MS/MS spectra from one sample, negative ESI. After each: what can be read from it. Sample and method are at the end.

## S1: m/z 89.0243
peak 59.0133 / 33 = C2H3O2- (CH2O lost);
peak 60.9926 / 15 = CHO3- (C2H4 lost);
peak 78.8709 / 2;
peak 89.0243 / 100 = C3H5O3- (precursor)
What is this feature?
Best ion formula, uncertain: C3H5O3-. RT 1444 s.

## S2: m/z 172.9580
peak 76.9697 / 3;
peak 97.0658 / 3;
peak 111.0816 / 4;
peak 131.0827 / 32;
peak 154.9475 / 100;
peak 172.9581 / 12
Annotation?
Likely inorganic or metal-containing ion. RT 1444 s.

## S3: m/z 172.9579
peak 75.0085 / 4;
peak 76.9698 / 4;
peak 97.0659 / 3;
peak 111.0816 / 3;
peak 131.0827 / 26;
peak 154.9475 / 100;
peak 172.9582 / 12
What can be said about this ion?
Likely inorganic or metal-containing ion. RT 1452 s.

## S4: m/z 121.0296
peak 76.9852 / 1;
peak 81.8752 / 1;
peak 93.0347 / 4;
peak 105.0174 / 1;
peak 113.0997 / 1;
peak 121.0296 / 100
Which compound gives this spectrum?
Likely formula C7H6O2 ([M-H]-, ion C7H5O2-). RT 1454 s.

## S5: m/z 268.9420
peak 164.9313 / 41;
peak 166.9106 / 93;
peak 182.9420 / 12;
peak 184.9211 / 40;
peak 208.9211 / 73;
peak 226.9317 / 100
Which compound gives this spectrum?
Likely inorganic or metal-containing ion. RT 1457 s.

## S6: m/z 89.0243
peak 59.0133 / 34 = C2H3O2- (CH2O lost);
peak 60.9926 / 14 = CHO3- (C2H4 lost);
peak 89.0243 / 100 = C3H5O3- (precursor)
What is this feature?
Likely formula C3H6O3 ([M-H]-, ion C3H5O3-). RT 1459 s.
Possible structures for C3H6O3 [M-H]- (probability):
- 3-hydroxypropionic acid, O=C(O)CCO, p=49%
- Dihydroxyacetone, O=C(CO)CO, p=14%
- oxetane-2,2-diol, OC1(O)CCO1, p=3%
- other, p=34%

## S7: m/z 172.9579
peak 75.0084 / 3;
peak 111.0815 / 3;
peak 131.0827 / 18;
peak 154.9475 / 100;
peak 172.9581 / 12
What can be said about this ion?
Likely inorganic or metal-containing ion. RT 1460 s.

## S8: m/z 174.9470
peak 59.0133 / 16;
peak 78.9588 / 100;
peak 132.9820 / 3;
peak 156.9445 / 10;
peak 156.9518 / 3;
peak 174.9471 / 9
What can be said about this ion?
Likely inorganic or metal-containing ion. RT 1460 s.

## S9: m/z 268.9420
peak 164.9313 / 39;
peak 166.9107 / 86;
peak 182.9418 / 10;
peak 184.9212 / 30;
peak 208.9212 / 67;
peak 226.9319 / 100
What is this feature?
Likely inorganic or metal-containing ion. RT 1464 s.

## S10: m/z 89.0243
peak 50.0002 / 2;
peak 59.0133 / 46 = C2H3O2- (CH2O lost);
peak 60.9926 / 18 = CHO3- (C2H4 lost);
peak 71.0135 / 3 = C3H3O2- (H2O lost);
peak 73.9254 / 2;
peak 75.0424 / 2;
peak 89.0243 / 100 = C3H5O3- (precursor)
Best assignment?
Likely formula C3H6O3 ([M-H]-, ion C3H5O3-). RT 1466 s.
Possible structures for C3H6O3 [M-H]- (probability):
- 3-hydroxypropionic acid, O=C(O)CCO, p=49%
- Dihydroxyacetone, O=C(CO)CO, p=14%
- oxetane-2,2-diol, OC1(O)CCO1, p=3%
- other, p=34%

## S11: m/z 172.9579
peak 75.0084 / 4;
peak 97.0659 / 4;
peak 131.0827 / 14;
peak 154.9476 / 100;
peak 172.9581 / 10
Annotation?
Likely inorganic or metal-containing ion. RT 1467 s.

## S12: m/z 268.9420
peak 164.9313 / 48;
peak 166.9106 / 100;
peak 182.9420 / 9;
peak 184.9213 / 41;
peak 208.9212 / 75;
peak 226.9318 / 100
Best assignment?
Likely inorganic or metal-containing ion. RT 1472 s.

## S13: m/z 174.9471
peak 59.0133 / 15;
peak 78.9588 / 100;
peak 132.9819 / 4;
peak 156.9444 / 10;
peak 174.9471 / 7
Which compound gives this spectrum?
Likely inorganic or metal-containing ion. RT 1473 s.

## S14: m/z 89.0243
peak 59.0133 / 44 = C2H3O2- (CH2O lost);
peak 60.9926 / 26 = CHO3- (C2H4 lost);
peak 89.0243 / 100 = C3H5O3- (precursor)
Annotation?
Likely formula C3H6O3 ([M-H]-, ion C3H5O3-). RT 1474 s.
Possible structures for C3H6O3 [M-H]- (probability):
- 3-hydroxypropionic acid, O=C(O)CCO, p=23%
- Dihydroxyacetone, O=C(CO)CO, p=6%
- monoethyl carbonate, CCOC(=O)O, p=5%
- oxetane-2,2-diol, OC1(O)CCO1, p=5%
- other, p=61%

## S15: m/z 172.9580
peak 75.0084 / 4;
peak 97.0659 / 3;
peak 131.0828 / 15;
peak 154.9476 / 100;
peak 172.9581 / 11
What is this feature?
Likely inorganic or metal-containing ion. RT 1475 s.

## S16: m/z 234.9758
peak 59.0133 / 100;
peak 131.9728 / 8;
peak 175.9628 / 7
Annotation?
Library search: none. Tentative formulas, best first: C6H4ClN2O6- (88% of fragment height). Small ions: 59.0133 C2H3O2-. RT 1476 s.

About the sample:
Sample origin: Mus musculus
Acquired on: Thermo Exactive Plus Orbitrap
Study design: Mouse bone marrow-derived macrophages were stimulated with LPS, cystine starvation, or both to study a lytic cell death driven by innate immune signaling and metabolic disruption. Polar metabolites were profiled by untargeted HILIC LC-MS in positive and negative modes.
Method: HILIC, negative mode
Genotype: wild type
Material: bone marrow-derived macrophages
Time: 9 h
Treatment: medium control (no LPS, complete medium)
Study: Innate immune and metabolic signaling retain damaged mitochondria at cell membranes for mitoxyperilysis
